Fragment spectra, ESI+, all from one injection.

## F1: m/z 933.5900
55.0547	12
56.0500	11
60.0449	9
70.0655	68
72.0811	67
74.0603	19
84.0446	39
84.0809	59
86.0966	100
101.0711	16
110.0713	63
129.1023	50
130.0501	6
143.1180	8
By mass alone: 143.1180 C7H15N2O+, 130.0501 C5H8NO3+, 129.1023 C6H13N2O+, 110.0713 C5H8N3+, 101.0711 C4H9N2O+, 86.0966 C5H12N+, 84.0809 C5H10N+, 84.0446 C4H6NO+, 74.0603 C3H8NO+, 72.0811 C4H10N+, 70.0655 C4H8N+, 60.0449 C2H6NO+, 56.0500 C3H6N+, 55.0547 C4H7+. RT = 3.7 min

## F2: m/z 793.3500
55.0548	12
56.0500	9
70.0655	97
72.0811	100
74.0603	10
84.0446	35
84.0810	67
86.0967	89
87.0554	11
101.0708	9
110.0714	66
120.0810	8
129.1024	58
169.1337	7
By mass alone: 169.1337 C9H17N2O+, 129.1024 C6H13N2O+, 120.0810 C8H10N+, 110.0714 C5H8N3+, 101.0708 C4H9N2O+, 87.0554 C3H7N2O+, 86.0967 C5H12N+, 84.0810 C5H10N+, 84.0446 C4H6NO+, 74.0603 C3H8NO+, 72.0811 C4H10N+, 70.0655 C4H8N+, 56.0500 C3H6N+, 55.0548 C4H7+. RT = 3.7 min

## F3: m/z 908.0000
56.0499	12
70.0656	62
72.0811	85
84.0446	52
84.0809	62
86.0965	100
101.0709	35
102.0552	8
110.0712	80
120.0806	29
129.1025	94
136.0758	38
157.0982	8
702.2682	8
By mass alone: 136.0758 C8H10NO+, 129.1025 C6H13N2O+, 120.0806 C8H10N+, 110.0712 C5H8N3+, 102.0552 C4H8NO2+, 101.0709 C4H9N2O+, 86.0965 C5H12N+, 84.0809 C5H10N+, 84.0446 C4H6NO+, 72.0811 C4H10N+, 70.0656 C4H8N+, 56.0499 C3H6N+. RT = 3.9 min

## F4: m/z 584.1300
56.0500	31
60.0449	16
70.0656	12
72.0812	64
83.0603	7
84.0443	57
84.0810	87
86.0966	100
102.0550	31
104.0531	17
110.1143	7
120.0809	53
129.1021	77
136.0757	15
By mass alone: 136.0757 C8H10NO+, 120.0809 C8H10N+, 102.0550 C4H8NO2+, 86.0966 C5H12N+, 84.0810 C5H10N+, 84.0443 C4H6NO+, 83.0603 C4H7N2+, 72.0812 C4H10N+, 70.0656 C4H8N+, 60.0449 C2H6NO+, 56.0500 C3H6N+. Candidate ion formulas, none certain: C30H22N3O10+ (score 0.16, explains 89%). RT = 4.0 min

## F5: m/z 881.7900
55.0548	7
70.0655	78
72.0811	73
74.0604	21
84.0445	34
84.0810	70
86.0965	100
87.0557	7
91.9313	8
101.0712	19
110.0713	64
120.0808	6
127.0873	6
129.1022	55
By mass alone: 129.1022 C6H13N2O+, 127.0873 C6H11N2O+, 120.0808 C8H10N+, 110.0713 C5H8N3+, 101.0712 C4H9N2O+, 87.0557 C3H7N2O+, 86.0965 C5H12N+, 84.0810 C5H10N+, 84.0445 C4H6NO+, 74.0604 C3H8NO+, 72.0811 C4H10N+, 70.0655 C4H8N+, 55.0548 C4H7+. RT = 4.3 min

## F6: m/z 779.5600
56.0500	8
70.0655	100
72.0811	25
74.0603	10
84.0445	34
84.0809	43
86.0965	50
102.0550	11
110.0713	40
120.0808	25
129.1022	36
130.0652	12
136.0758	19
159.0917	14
By mass alone: 159.0917 C10H11N2+, 136.0758 C8H10NO+, 130.0652 C9H8N+, 129.1022 C6H13N2O+, 120.0808 C8H10N+, 110.0713 C5H8N3+, 102.0550 C4H8NO2+, 86.0965 C5H12N+, 84.0809 C5H10N+, 84.0445 C4H6NO+, 74.0603 C3H8NO+, 72.0811 C4H10N+, 70.0655 C4H8N+, 56.0500 C3H6N+. RT = 4.5 min

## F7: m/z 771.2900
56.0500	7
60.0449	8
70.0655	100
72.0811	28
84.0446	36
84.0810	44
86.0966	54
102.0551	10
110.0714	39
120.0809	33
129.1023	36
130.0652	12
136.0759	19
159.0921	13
By mass alone: 159.0921 C10H11N2+, 136.0759 C8H10NO+, 130.0652 C9H8N+, 129.1023 C6H13N2O+, 120.0809 C8H10N+, 110.0714 C5H8N3+, 102.0551 C4H8NO2+, 86.0966 C5H12N+, 84.0810 C5H10N+, 84.0446 C4H6NO+, 72.0811 C4H10N+, 70.0655 C4H8N+, 60.0449 C2H6NO+, 56.0500 C3H6N+. RT = 4.5 min

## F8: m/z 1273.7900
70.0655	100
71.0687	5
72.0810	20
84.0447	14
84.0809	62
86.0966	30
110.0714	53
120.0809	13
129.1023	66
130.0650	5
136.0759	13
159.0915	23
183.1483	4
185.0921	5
By mass alone: 159.0915 C10H11N2+, 136.0759 C8H10NO+, 130.0650 C9H8N+, 129.1023 C6H13N2O+, 120.0809 C8H10N+, 110.0714 C5H8N3+, 86.0966 C5H12N+, 84.0809 C5H10N+, 84.0447 C4H6NO+, 72.0810 C4H10N+, 70.0655 C4H8N+. RT = 4.5 min

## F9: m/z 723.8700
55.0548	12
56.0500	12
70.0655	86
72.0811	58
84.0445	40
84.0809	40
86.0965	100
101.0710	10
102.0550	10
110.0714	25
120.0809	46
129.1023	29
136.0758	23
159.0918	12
By mass alone: 159.0918 C10H11N2+, 136.0758 C8H10NO+, 129.1023 C6H13N2O+, 120.0809 C8H10N+, 110.0714 C5H8N3+, 102.0550 C4H8NO2+, 101.0710 C4H9N2O+, 86.0965 C5H12N+, 84.0809 C5H10N+, 84.0445 C4H6NO+, 72.0811 C4H10N+, 70.0655 C4H8N+, 56.0500 C3H6N+, 55.0548 C4H7+. RT = 4.6 min

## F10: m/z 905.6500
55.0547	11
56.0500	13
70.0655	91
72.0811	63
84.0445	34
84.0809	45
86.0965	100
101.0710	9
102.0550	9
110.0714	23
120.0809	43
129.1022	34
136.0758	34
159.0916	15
By mass alone: 159.0916 C10H11N2+, 136.0758 C8H10NO+, 129.1022 C6H13N2O+, 120.0809 C8H10N+, 110.0714 C5H8N3+, 102.0550 C4H8NO2+, 101.0710 C4H9N2O+, 86.0965 C5H12N+, 84.0809 C5H10N+, 84.0445 C4H6NO+, 72.0811 C4H10N+, 70.0655 C4H8N+, 56.0500 C3H6N+, 55.0547 C4H7+. RT = 4.6 min

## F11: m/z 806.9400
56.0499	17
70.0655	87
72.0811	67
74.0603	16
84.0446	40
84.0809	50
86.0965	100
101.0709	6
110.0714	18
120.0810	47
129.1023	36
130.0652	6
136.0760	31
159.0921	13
By mass alone: 159.0921 C10H11N2+, 136.0760 C8H10NO+, 130.0652 C9H8N+, 129.1023 C6H13N2O+, 120.0810 C8H10N+, 110.0714 C5H8N3+, 101.0709 C4H9N2O+, 86.0965 C5H12N+, 84.0809 C5H10N+, 84.0446 C4H6NO+, 74.0603 C3H8NO+, 72.0811 C4H10N+, 70.0655 C4H8N+, 56.0499 C3H6N+. RT = 4.8 min

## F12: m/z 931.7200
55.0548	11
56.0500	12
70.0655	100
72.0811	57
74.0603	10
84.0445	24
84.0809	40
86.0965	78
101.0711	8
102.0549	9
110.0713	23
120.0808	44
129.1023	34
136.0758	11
By mass alone: 136.0758 C8H10NO+, 129.1023 C6H13N2O+, 120.0808 C8H10N+, 110.0713 C5H8N3+, 102.0549 C4H8NO2+, 101.0711 C4H9N2O+, 86.0965 C5H12N+, 84.0809 C5H10N+, 84.0445 C4H6NO+, 74.0603 C3H8NO+, 72.0811 C4H10N+, 70.0655 C4H8N+, 56.0500 C3H6N+, 55.0548 C4H7+. RT = 4.9 min

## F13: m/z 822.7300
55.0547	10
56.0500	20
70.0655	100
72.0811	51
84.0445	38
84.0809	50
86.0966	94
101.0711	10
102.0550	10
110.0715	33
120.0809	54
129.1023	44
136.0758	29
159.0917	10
By mass alone: 159.0917 C10H11N2+, 136.0758 C8H10NO+, 129.1023 C6H13N2O+, 120.0809 C8H10N+, 110.0715 C5H8N3+, 102.0550 C4H8NO2+, 101.0711 C4H9N2O+, 86.0966 C5H12N+, 84.0809 C5H10N+, 84.0445 C4H6NO+, 72.0811 C4H10N+, 70.0655 C4H8N+, 56.0500 C3H6N+, 55.0547 C4H7+. RT = 5.1 min

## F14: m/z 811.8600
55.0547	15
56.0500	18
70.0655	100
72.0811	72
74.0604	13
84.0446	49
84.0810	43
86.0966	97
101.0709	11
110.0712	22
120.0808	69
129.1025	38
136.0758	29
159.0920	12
By mass alone: 159.0920 C10H11N2+, 136.0758 C8H10NO+, 129.1025 C6H13N2O+, 120.0808 C8H10N+, 110.0712 C5H8N3+, 101.0709 C4H9N2O+, 86.0966 C5H12N+, 84.0810 C5H10N+, 84.0446 C4H6NO+, 74.0604 C3H8NO+, 72.0811 C4H10N+, 70.0655 C4H8N+, 56.0500 C3H6N+, 55.0547 C4H7+. RT = 5.2 min

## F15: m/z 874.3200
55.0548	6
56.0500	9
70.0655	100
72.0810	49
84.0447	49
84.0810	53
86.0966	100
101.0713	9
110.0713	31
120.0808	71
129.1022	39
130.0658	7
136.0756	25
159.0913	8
By mass alone: 159.0913 C10H11N2+, 136.0756 C8H10NO+, 130.0658 C9H8N+, 129.1022 C6H13N2O+, 120.0808 C8H10N+, 110.0713 C5H8N3+, 101.0713 C4H9N2O+, 86.0966 C5H12N+, 84.0810 C5H10N+, 84.0447 C4H6NO+, 72.0810 C4H10N+, 70.0655 C4H8N+, 56.0500 C3H6N+, 55.0548 C4H7+. RT = 5.3 min

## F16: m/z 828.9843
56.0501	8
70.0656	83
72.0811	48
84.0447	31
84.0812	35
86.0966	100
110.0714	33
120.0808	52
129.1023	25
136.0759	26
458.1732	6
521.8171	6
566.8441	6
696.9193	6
By mass alone: 136.0759 C8H10NO+, 129.1023 C6H13N2O+, 120.0808 C8H10N+, 110.0714 C5H8N3+, 86.0966 C5H12N+, 84.0812 C5H10N+, 84.0447 C4H6NO+, 72.0811 C4H10N+, 70.0656 C4H8N+, 56.0501 C3H6N+. RT = 5.4 min

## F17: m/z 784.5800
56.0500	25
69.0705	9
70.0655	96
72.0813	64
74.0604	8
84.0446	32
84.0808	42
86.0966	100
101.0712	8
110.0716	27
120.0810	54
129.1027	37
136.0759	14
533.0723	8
By mass alone: 136.0759 C8H10NO+, 129.1027 C6H13N2O+, 120.0810 C8H10N+, 110.0716 C5H8N3+, 101.0712 C4H9N2O+, 86.0966 C5H12N+, 84.0808 C5H10N+, 84.0446 C4H6NO+, 74.0604 C3H8NO+, 72.0813 C4H10N+, 70.0655 C4H8N+, 69.0705 C5H9+, 56.0500 C3H6N+. RT = 5.4 min

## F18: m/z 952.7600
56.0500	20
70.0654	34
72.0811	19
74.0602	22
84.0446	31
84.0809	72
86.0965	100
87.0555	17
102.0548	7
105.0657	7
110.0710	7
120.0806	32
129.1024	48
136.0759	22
By mass alone: 136.0759 C8H10NO+, 129.1024 C6H13N2O+, 120.0806 C8H10N+, 110.0710 C5H8N3+, 105.0657 C3H9N2O2+, 102.0548 C4H8NO2+, 87.0555 C3H7N2O+, 86.0965 C5H12N+, 84.0809 C5H10N+, 84.0446 C4H6NO+, 74.0602 C3H8NO+, 72.0811 C4H10N+, 70.0654 C4H8N+, 56.0500 C3H6N+. RT = 6.0 min

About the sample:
Organism or sample type: Mus musculus
Instrument: Q Exactive
This injection: material: liver; method: reverse phase C18, positive ESI, Q Exactive; extract: methanol-water (1:1)
Title: ABX 3D Mouse Plates 1-16
Keywords: 3DMouse
